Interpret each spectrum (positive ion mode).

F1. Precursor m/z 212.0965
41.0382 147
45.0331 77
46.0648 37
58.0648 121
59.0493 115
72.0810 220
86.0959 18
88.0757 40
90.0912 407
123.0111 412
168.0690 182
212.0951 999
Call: Composition C7H18NO4S+; not identified further. Class: Organic sulfonic acids and derivatives. Confidence 1.00. Retention time: 1311 s.
Peak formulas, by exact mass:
  41.0382 = C3H5+
  45.0331 = C2H5O+
  46.0648 = C2H8N+
  58.0648 = C3H8N+
  59.0493 = C3H7O+
  72.0810 = C4H10N+
  86.0959 = C5H12N+
  88.0757 = C4H10NO+
  90.0912 = C4H12NO+
  123.0111 = C3H7O3S+ loss of C4H11NO
  168.0690 = C5H14NO3S+ loss of C2H4O
  212.0951 = C7H18NO4S+ (precursor)
Possible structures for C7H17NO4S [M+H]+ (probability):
  C[N+](C)(CCO)CCCS(=O)(=O)[O-], p=30%
  none of these, p=70%

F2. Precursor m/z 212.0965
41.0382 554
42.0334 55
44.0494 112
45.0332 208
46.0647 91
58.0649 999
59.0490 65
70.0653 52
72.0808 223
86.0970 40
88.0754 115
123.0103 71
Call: [M]+ of C7H18NO4S, probably C[N+](C)(CCO)CCCS(=O)(=O)[O-]. Class: Organic sulfonic acids and derivatives. Confidence 0.81. Retention time: 1343 s.
Peak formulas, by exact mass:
  41.0382 = C3H5+
  42.0334 = C2H4N+
  44.0494 = C2H6N+
  45.0332 = C2H5O+
  46.0647 = C2H8N+
  58.0649 = C3H8N+ dimethyliminium
  59.0490 = C3H7O+
  70.0653 = C4H8N+
  72.0808 = C4H10N+
  86.0970 = C5H12N+
  88.0754 = C4H10NO+
  123.0103 = C3H7O3S+ loss of C4H11NO
Possible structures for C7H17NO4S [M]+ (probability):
  C[N+](C)(CCO)CCCS(=O)(=O)[O-], p=81%
  none of these, p=19%

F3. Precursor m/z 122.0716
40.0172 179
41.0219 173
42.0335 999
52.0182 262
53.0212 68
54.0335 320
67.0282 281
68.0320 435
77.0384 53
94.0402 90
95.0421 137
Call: Likely formula C6H7N3 ([M+H]+, ion C6H8N3+). Confidence 0.74. Retention time: 1333 s.
Peak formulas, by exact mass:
  40.0172 = C2H2N+ loss of C4H6N2
  42.0335 = C2H4N+ loss of C4H4N2
  52.0182 = C3H2N+ loss of C3H6N2
  54.0335 = C3H4N+ loss of C3H4N2
  67.0282 = C3H3N2+ loss of C3H5N
  94.0402 = C4H4N3+ loss of C2H4

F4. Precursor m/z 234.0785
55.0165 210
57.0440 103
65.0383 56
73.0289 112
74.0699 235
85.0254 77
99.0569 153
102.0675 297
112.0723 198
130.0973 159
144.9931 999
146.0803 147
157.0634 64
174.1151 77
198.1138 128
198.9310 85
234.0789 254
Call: Tentatively C[N+](C)(CCO)CCCS(=O)(=O)[O-] (C7H17NO4S, [M+Na]+). Class: Organic sulfonic acids and derivatives. Confidence 0.61. Retention time: 1322 s.
Peak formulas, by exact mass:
  65.0383 = C5H5+
  73.0289 = C3H5O2+
  85.0254 = C2H6NaO2+
  112.0723 = C4H11NNaO+
  144.9931 = C3H6NaO3S+ loss of C4H11NO
  146.0803 = C6H12NO3+ loss of CH5NaOS
  234.0789 = C7H17NNaO4S+ (precursor)
Possible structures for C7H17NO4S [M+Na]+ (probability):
  C[N+](C)(CCO)CCCS(=O)(=O)[O-], p=61%
  none of these, p=39%

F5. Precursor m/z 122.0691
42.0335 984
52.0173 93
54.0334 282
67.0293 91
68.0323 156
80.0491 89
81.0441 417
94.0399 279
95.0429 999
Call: By mass alone: 80.0491 C5H6N+, 54.0334 C3H4N+, 42.0335 C2H4N+. No formula scored well. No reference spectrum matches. Retention time: 1324 s.

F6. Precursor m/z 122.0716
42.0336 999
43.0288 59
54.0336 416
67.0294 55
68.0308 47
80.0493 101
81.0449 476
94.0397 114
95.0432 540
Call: Ion formula probably C6H8N3+. Confidence 0.82. Retention time: 1332 s.
Peak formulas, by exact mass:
  42.0336 = C2H4N+ loss of C4H4N2
  54.0336 = C3H4N+ loss of C3H4N2
  67.0294 = C3H3N2+ loss of C3H5N
  80.0493 = C5H6N+ loss of CH2N2
  81.0449 = C4H5N2+ loss of C2H3N
  94.0397 = C4H4N3+ loss of C2H4

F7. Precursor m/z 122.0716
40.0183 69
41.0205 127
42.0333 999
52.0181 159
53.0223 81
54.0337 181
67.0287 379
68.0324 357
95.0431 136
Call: Likely formula C6H7N3 ([M+H]+, ion C6H8N3+). Confidence 0.74. Retention time: 1348 s.
Peak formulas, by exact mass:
  40.0183 = C2H2N+ loss of C4H6N2
  42.0333 = C2H4N+ loss of C4H4N2
  52.0181 = C3H2N+ loss of C3H6N2
  54.0337 = C3H4N+ loss of C3H4N2
  67.0287 = C3H3N2+ loss of C3H5N

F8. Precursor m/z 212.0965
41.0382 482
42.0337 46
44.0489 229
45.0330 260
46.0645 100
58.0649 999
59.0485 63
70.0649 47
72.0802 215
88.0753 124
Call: [M]+ of C7H18NO4S, probably C[N+](C)(CCO)CCCS(=O)(=O)[O-]. Class: Organic sulfonic acids and derivatives. Confidence 0.81. Retention time: 1346 s.
Peak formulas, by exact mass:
  41.0382 = C3H5+
  42.0337 = C2H4N+
  44.0489 = C2H6N+
  45.0330 = C2H5O+
  46.0645 = C2H8N+
  58.0649 = C3H8N+ dimethyliminium
  59.0485 = C3H7O+
  70.0649 = C4H8N+
  72.0802 = C4H10N+
  88.0753 = C4H10NO+
Possible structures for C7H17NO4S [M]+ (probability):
  C[N+](C)(CCO)CCCS(=O)(=O)[O-], p=81%
  none of these, p=19%

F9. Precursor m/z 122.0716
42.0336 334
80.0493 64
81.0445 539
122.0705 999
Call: Ion formula probably C6H8N3+. Confidence 0.89. Retention time: 1332 s.
Peak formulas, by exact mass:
  42.0336 = C2H4N+ loss of C4H4N2
  80.0493 = C5H6N+ loss of CH2N2
  81.0445 = C4H5N2+ loss of C2H3N
  122.0705 = C6H8N3+ (precursor)

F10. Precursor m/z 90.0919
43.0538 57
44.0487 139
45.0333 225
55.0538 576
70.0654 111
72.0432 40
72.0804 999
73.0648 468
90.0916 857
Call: Tentatively Dimethylethanolamine, CN(C)CCO (C4H11NO, [M+H]+). Confidence 0.56. Retention time: 1305 s.
Peak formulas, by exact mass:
  43.0538 = C3H7+ loss of CH5NO
  44.0487 = C2H6N+ loss of C2H6O
  45.0333 = C2H5O+ loss of C2H7N
  55.0538 = C4H7+ loss of H2O + NH3
  72.0804 = C4H10N+ loss of H2O
  73.0648 = C4H9O+ loss of NH3
  90.0916 = C4H12NO+ (precursor)
Possible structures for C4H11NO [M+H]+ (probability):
  Dimethylethanolamine, CN(C)CCO, p=56%
  3-aminobutan-2-ol, CC(N)C(C)O, p=15%
  none of these, p=29%

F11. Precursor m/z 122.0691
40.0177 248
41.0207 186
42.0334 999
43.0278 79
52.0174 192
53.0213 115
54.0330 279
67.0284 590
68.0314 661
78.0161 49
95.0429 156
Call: By mass alone: 42.0334 C2H4N+, 40.0177 C2H2N+. No formula scored well. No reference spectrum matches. Retention time: 1325 s.

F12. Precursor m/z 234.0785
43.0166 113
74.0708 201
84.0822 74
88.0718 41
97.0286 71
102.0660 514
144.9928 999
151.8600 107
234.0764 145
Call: Likely formula C7H17NO4S ([M+Na]+, ion C7H17NNaO4S+). Class: Organic sulfonic acids and derivatives. This scan alone may not settle the call. Confidence 0.89. Retention time: 1326 s.
Peak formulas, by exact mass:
  97.0286 = C5H5O2+
  144.9928 = C3H6NaO3S+ loss of C4H11NO
  234.0764 = C7H17NNaO4S+ (precursor)
Possible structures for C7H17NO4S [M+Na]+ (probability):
  C[N+](C)(CCO)CCCS(=O)(=O)[O-], p=37%
  none of these, p=63%

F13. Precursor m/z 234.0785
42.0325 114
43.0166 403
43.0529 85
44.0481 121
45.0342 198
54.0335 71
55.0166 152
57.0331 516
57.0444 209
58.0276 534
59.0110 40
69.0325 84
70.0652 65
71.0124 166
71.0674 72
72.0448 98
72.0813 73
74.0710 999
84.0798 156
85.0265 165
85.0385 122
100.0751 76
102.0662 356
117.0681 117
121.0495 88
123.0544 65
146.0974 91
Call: Ion formula probably C7H17NNaO4S+. This scan alone may not settle the call. Retention time: 1296 s.

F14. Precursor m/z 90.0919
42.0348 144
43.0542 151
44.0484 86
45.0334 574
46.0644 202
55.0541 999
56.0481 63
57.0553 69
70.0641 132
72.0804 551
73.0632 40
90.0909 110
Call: Tentatively Dimethylethanolamine, CN(C)CCO (C4H11NO, [M+H]+). Confidence 0.57. Retention time: 1306 s.
Peak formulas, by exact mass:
  43.0542 = C3H7+ loss of CH5NO
  45.0334 = C2H5O+ loss of C2H7N
  46.0644 = C2H8N+ loss of C2H4O
  55.0541 = C4H7+ loss of H2O + NH3
  72.0804 = C4H10N+ loss of H2O
  90.0909 = C4H12NO+ (precursor)
Possible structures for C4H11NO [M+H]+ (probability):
  Dimethylethanolamine, CN(C)CCO, p=57%
  3-aminobutan-2-ol, CC(N)C(C)O, p=15%
  none of these, p=28%

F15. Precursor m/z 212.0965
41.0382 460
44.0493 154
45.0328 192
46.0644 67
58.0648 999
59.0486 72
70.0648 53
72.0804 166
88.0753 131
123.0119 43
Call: [M]+ of C7H18NO4S, probably C[N+](C)(CCO)CCCS(=O)(=O)[O-]. Class: Organic sulfonic acids and derivatives. Confidence 0.81. Retention time: 1315 s.
Peak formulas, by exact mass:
  41.0382 = C3H5+
  44.0493 = C2H6N+
  45.0328 = C2H5O+
  46.0644 = C2H8N+
  58.0648 = C3H8N+ dimethyliminium
  59.0486 = C3H7O+
  70.0648 = C4H8N+
  72.0804 = C4H10N+
  88.0753 = C4H10NO+
  123.0119 = C3H7O3S+ loss of C4H11NO
Possible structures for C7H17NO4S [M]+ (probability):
  C[N+](C)(CCO)CCCS(=O)(=O)[O-], p=81%
  none of these, p=19%

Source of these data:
Organism: Mus musculus
Mass spectrometer: Agilent 6545 series quadrupole
Material: feces
Mouse group: C
Strain: C57BL/6
Time: day 5
Study: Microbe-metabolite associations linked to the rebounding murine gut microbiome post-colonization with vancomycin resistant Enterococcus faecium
